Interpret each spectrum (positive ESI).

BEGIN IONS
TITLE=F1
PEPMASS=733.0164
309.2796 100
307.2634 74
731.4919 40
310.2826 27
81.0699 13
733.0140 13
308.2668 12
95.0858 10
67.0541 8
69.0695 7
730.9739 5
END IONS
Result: Fragments with one fitting formula: 95.0858 C7H11+, 81.0699 C6H9+, 69.0695 C5H9+, 67.0541 C5H7+. Formula: undetermined. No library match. Elutes at 1517 s.

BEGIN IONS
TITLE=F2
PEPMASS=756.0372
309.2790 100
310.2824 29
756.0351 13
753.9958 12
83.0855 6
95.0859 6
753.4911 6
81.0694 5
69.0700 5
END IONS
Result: Fragments with one fitting formula: 95.0859 C7H11+, 83.0855 C6H11+. Formula: undetermined. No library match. Elutes at 1617 s.

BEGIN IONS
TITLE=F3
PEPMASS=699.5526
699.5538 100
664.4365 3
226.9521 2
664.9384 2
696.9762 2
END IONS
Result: Likely inorganic or metal-containing ion. Elutes at 1515 s.

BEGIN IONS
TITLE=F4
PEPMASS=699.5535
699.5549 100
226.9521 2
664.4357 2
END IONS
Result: Likely inorganic or metal-containing ion. This scan alone may not settle the call. Elutes at 1519 s.

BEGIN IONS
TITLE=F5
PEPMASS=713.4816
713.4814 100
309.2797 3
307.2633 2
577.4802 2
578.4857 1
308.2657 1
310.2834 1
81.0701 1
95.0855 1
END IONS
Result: Fragments with one fitting formula: 95.0855 C7H11+, 81.0701 C6H9+. Formula: undetermined. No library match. Elutes at 1505 s.

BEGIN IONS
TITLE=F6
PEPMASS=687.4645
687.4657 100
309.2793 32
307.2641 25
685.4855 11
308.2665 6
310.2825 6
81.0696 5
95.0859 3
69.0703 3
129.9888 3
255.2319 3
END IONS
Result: Fragments with one fitting formula: 95.0859 C7H11+, 81.0696 C6H9+, 69.0703 C5H9+. Formula: undetermined. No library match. Elutes at 1496 s.

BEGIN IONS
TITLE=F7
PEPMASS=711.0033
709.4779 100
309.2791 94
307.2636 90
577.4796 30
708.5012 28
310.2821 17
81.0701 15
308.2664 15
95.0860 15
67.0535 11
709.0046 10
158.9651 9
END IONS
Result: Fragments with one fitting formula: 95.0860 C7H11+, 81.0701 C6H9+. Formula: undetermined. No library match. Elutes at 1506 s.

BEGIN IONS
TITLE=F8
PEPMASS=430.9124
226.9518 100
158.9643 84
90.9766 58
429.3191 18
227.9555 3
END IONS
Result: Likely inorganic or metal-containing ion. Elutes at 1387 s.

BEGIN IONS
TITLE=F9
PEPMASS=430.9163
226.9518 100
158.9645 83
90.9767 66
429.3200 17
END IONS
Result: Likely inorganic or metal-containing ion. Elutes at 1384 s.

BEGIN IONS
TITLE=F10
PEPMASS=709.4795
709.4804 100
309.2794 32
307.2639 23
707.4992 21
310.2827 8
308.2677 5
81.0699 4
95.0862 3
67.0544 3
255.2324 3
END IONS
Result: Fragments with one fitting formula: 95.0862 C7H11+, 81.0699 C6H9+, 67.0544 C5H7+. Formula: undetermined. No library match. Elutes at 1508 s.

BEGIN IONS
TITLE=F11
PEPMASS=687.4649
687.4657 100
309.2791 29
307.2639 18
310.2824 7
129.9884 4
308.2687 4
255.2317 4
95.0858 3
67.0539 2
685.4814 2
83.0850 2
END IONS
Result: Fragments with one fitting formula: 95.0858 C7H11+, 83.0850 C6H11+, 67.0539 C5H7+. Formula: undetermined. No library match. Elutes at 1498 s.

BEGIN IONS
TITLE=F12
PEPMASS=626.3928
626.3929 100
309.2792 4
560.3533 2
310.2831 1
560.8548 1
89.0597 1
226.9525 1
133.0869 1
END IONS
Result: Fragments with one fitting formula: 133.0869 C6H13O3+, 89.0597 C4H9O2+. Commonly read as 133.0869 (polyethylene glycol unit), 89.0597 (polyethylene glycol unit), though other structures fit. Formula: undetermined. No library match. Elutes at 1206 s.

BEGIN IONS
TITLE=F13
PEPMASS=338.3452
83.0856 100 C6H11+
97.1017 100 C7H13+
338.3436 99 C22H44NO+ (precursor)
69.0702 72 C5H9+
111.1173 69 C8H15+
95.0859 68 C7H11+
303.3060 65 C22H39+ (loss of H2O + NH3)
135.1175 64 C10H15+
321.3164 55 C22H41O+ (loss of NH3)
81.0702 55 C6H9+
121.1016 49 C9H13+
149.1333 48 C11H17+
114.0919 46 C6H12NO+
109.1018 45 C8H13+
END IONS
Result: Tentatively the lipid FA 22:1 amide (C22H43NO, [M+H]+). Elutes at 1307 s.

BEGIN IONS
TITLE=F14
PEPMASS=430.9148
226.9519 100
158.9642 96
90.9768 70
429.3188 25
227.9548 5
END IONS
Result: Likely inorganic or metal-containing ion. Elutes at 1386 s.

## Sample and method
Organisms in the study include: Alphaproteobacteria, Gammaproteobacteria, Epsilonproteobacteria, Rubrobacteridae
Mass spectrometer: maXis
Material: bacterial cells
Method: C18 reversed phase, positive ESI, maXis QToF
Extract: acetone extract of biomass
Title: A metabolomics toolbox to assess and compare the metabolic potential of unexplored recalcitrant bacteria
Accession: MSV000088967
